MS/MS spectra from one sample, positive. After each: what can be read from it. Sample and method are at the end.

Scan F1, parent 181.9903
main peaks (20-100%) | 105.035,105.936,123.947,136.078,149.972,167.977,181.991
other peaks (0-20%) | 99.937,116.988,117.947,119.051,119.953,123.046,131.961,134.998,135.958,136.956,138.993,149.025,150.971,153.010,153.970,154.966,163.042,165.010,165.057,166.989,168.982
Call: Probably not a sample metabolite as such: calcium adduct ion, CaC6H7N2Cl+. It comes off at 2798 s.

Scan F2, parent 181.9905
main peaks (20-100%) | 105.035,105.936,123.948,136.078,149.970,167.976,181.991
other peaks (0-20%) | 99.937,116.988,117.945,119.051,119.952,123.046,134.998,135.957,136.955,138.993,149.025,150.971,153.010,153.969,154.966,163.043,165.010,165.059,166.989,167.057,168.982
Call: Probably not a sample metabolite as such: calcium adduct ion, CaC6H7N2Cl+. It comes off at 2866 s.

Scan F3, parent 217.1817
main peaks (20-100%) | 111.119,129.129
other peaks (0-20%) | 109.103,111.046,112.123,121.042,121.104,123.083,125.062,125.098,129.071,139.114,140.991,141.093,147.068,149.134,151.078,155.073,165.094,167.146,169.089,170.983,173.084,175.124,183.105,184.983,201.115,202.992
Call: Best ion formula, uncertain: C12H25O3+. This spectrum alone may not be enough to confirm it. Some main peaks are unassigned, so the spectrum may be mixed. It comes off at 2818 s.

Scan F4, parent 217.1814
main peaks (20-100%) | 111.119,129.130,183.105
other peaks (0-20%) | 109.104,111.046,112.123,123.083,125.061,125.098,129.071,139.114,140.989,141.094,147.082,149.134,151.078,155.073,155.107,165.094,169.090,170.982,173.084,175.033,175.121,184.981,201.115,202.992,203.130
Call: Best ion formula, uncertain: C12H25O3+. This spectrum alone may not be enough to confirm it. Some main peaks are unassigned, so the spectrum may be mixed. It comes off at 2831 s.

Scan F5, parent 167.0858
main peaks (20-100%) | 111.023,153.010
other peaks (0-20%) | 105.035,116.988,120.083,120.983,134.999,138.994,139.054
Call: Probably not a sample metabolite as such: calcium adduct ion, CaC7H15N2+. It comes off at 2878 s.

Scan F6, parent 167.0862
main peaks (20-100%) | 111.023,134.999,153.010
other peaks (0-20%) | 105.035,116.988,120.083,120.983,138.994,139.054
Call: Probably not a sample metabolite as such: calcium adduct ion, CaC7H15N2+. It comes off at 2752 s.

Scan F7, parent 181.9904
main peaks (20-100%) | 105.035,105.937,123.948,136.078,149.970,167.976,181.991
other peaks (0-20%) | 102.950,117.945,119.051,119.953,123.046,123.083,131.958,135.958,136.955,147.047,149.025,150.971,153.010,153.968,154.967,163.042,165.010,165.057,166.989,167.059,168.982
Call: Probably not a sample metabolite as such: calcium adduct ion, CaC6H7N2Cl+. It comes off at 2802 s.

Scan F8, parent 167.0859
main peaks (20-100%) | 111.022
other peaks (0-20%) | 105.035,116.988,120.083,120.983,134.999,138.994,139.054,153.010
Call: Probably not a sample metabolite as such: calcium adduct ion, CaC7H15N2+. It comes off at 2673 s.

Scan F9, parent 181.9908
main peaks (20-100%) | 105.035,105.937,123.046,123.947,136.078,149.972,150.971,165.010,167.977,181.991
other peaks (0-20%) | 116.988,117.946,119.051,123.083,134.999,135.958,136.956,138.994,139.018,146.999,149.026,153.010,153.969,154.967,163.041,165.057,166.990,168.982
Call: Probably not a sample metabolite as such: calcium adduct ion, CaC6H7N2Cl+. It comes off at 2699 s.

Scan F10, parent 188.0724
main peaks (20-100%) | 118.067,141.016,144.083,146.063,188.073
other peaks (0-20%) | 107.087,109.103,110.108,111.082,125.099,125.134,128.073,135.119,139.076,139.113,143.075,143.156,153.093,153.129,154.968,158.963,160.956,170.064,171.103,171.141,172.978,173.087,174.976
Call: Best ion formula, uncertain: C11H10NO2+. Some main peaks are unassigned, so the spectrum may be mixed. It comes off at 2766 s.

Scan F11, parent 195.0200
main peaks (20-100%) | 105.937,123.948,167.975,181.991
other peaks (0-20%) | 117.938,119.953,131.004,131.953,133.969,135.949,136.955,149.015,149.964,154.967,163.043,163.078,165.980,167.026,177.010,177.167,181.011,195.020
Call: Likely inorganic or metal-containing ion. It comes off at 2810 s.

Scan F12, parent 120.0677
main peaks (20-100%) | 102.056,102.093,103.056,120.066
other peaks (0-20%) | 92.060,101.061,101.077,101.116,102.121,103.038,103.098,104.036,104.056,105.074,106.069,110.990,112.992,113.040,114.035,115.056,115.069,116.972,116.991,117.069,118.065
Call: Best ion formula, uncertain: C4H10NO3+. It comes off at 2691 s.

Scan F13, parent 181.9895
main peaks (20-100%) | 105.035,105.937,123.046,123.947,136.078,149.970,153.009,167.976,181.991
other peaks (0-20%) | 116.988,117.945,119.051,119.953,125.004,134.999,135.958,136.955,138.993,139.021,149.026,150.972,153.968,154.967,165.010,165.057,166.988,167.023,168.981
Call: Probably not a sample metabolite as such: calcium adduct ion, CaC6H7N2Cl+. It comes off at 2880 s.

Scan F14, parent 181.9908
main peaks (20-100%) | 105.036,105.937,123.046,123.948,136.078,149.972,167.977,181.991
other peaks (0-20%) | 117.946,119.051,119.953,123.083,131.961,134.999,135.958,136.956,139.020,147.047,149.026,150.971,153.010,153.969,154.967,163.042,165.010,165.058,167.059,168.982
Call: Probably not a sample metabolite as such: calcium adduct ion, CaC6H7N2Cl+. It comes off at 2623 s.

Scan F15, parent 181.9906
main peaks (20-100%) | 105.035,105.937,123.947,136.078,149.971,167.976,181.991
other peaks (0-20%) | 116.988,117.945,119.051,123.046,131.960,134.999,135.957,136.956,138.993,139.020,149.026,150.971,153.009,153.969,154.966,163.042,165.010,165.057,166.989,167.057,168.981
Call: Probably not a sample metabolite as such: calcium adduct ion, CaC6H7N2Cl+. It comes off at 2780 s.

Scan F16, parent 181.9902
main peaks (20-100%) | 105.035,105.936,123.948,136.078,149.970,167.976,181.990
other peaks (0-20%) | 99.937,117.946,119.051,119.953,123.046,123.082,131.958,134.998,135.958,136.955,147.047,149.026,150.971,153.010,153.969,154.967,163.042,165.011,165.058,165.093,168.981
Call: Probably not a sample metabolite as such: calcium adduct ion, CaC6H7N2Cl+. It comes off at 2777 s.

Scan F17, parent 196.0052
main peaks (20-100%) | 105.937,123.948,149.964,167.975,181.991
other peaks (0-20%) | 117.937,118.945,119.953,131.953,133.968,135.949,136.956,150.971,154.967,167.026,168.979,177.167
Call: Likely inorganic or metal-containing ion. It comes off at 2834 s.

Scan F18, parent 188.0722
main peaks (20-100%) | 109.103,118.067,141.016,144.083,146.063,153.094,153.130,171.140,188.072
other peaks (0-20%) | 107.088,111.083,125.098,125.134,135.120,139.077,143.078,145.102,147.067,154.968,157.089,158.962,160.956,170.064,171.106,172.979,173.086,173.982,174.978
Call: Best ion formula, uncertain: C11H10NO2+. Some main peaks are unassigned, so the spectrum may be mixed. It comes off at 2770 s.

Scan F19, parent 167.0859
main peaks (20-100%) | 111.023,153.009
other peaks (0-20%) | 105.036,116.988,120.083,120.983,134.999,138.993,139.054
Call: Probably not a sample metabolite as such: calcium adduct ion, CaC7H15N2+. It comes off at 2684 s.

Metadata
Mass spectrometer: Bruker qTOF
Preparation in this study: 1 micromolar amino acid standard mix analysed on a Bruker HD qTOF.
Run type: standard
Material: amino acid standard mix, 1 micromolar
Dataset: amino acid standard
